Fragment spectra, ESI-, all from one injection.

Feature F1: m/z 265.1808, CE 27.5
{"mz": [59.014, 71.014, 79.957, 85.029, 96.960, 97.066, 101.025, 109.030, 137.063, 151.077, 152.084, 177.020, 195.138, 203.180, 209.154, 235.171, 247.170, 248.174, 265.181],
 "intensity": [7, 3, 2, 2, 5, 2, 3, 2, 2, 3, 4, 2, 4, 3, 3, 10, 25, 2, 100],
 "label": ["C2H3O2-", "C3H3O2- loss of C13H22O", "", "C4H5O2- loss of C12H20O", "", "C6H9O- loss of C10H16O2", "C4H5O3- loss of C12H20", "C6H5O2- loss of C10H20O", "", "C9H11O2- loss of C7H14O", "C9H12O2-•", "", "", "C15H23- loss of CH2O3", "", "C15H23O2- loss of CH2O", "", "", "C16H25O3- precursor"]}
Identity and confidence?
Composition C16H25O3-; not identified further. (p = 0.99).

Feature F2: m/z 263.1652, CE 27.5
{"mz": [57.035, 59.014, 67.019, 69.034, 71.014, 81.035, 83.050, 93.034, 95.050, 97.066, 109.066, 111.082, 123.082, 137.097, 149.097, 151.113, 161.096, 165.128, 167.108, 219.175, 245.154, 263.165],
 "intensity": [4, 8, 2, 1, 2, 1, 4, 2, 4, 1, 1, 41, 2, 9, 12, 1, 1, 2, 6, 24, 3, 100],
 "label": ["C3H5O-", "C2H3O2-", "C4H3O- loss of C12H20O2", "", "C3H3O2- loss of C13H20O", "", "C5H7O- loss of C11H16O2", "C6H5O- loss of C10H18O2", "C6H7O- loss of C10H16O2", "", "", "C7H11O- loss of C9H12O2", "C8H11O- loss of C8H12O2", "C9H13O- loss of C7H10O2", "C10H13O- loss of C6H10O2", "", "", "C11H17O- loss of C5H6O2", "C10H15O2- loss of C6H8O", "C15H23O- loss of CO2", "", "C16H23O3- precursor"]}
Annotation?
A weak lead: FA 16:4;O, C16H24O3, [M-H]-. (p = 0.62).

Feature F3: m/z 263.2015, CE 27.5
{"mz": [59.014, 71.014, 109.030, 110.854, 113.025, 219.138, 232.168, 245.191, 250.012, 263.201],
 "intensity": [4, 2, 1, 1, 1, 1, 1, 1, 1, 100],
 "label": ["C2H3O2-", "C3H3O2- loss of C14H24", "C6H5O2- loss of C11H22", "", "", "", "", "C17H25O- loss of H2O", "", "C17H27O2- precursor"]}
Best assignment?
Likely formula C17H28O2 ([M-H]-, ion C17H27O2-). (p = 0.84).

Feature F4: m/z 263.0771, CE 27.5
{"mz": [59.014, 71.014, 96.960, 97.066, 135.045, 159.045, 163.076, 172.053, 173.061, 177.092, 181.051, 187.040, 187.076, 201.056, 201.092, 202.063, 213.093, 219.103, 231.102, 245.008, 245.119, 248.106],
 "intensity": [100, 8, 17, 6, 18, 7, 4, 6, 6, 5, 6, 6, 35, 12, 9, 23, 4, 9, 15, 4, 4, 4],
 "label": ["C2H3O2-", "C3H3O2- loss of C7H12O6", "", "C6H9O- loss of C4H6O7", "C8H7O2- loss of C2H8O6", "", "", "", "", "", "C9H9O4- loss of CH6O4", "", "", "", "", "", "", "", "", "", "", ""]}
Which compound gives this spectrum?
Tentative composition C10H15O8-. (p = 0.86).

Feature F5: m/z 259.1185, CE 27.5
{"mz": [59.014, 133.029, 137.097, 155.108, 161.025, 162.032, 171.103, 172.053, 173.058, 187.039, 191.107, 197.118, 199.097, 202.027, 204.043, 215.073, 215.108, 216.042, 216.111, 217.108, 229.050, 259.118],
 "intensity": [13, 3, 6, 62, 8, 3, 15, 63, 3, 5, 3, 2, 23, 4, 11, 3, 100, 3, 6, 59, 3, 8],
 "label": ["C2H3O2-", "", "C9H13O- loss of C3H6O5", "C9H15O2- loss of C3H4O4", "C9H5O3- loss of C3H14O3", "", "C9H15O3- loss of C3H4O3", "C11H8O2-•", "", "", "", "", "C10H15O4- loss of C2H4O2", "", "", "", "", "", "", "C10H17O5- loss of C2H2O", "", "C12H19O6- precursor"]}
Annotation?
Tentative composition C12H19O6-. (p = 0.82).

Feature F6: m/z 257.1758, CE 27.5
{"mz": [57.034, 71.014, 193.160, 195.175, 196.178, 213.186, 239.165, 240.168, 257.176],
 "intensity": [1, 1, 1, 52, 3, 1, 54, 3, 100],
 "label": ["", "", "", "C13H23O- loss of CH2O3", "", "", "C14H23O3- loss of H2O", "", "C14H25O4- precursor"]}
Best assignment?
Likely the lipid FA 14:1;O2 (C14H26O4, [M-H]-). (p = 0.75).

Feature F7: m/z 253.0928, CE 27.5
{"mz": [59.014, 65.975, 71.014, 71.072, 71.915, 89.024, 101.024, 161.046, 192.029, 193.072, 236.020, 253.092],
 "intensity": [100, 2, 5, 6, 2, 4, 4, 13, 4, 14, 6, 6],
 "label": ["C2H3O2- loss of C7H14O6", "", "C3H3O2- loss of C6H14O6", "", "", "C3H5O3- loss of C6H12O5", "C4H5O3- loss of C5H12O5", "C6H9O5- loss of C3H8O3", "", "C7H13O6- loss of C2H4O2", "", "C9H17O8- precursor"]}
What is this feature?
Likely formula C7H14O6 ([M+CH3COO]-, ion C9H17O8-). Likely class: Organooxygen compounds. (p = 0.86).
Ranked candidates for C7H14O6 [M+CH3COO]-: 43% Quebrachitol, COC1C(O)C(O)C(O)C(O)C1O | 6% Methyl beta-galactoside, COC1OC(CO)C(O)C(O)C1O | 5% 6-O-Methyl-galactopyranose, COCC1OC(O)C(O)C(O)C1O | 46% other

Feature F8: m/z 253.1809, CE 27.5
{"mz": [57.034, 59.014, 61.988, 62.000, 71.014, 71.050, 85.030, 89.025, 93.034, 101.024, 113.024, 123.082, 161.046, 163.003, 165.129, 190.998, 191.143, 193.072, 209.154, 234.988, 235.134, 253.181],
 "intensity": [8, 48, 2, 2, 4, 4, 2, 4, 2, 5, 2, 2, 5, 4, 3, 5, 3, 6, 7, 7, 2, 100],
 "label": ["C3H5O- loss of C12H20O2", "C2H3O2- loss of C13H22O", "", "", "C3H3O2- loss of C12H22O", "C4H7O- loss of C11H18O2", "C4H5O2- loss of C11H20O", "C3H5O3- loss of C12H20", "", "C4H5O3- loss of C11H20", "", "C8H11O- loss of C7H14O2", "", "", "C11H17O- loss of C4H8O2", "", "", "", "", "", "", "C15H25O3- precursor"]}
What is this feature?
Likely formula C15H26O3 ([M-H]-, ion C15H25O3-). (p = 0.89).

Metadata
Organism listed for the study: Adiantum capillus-veneris
MS platform: Q Exactive
Data set: Reference metabolome of Adiantum capillus-veneris, several tissues, redundant spectra removed
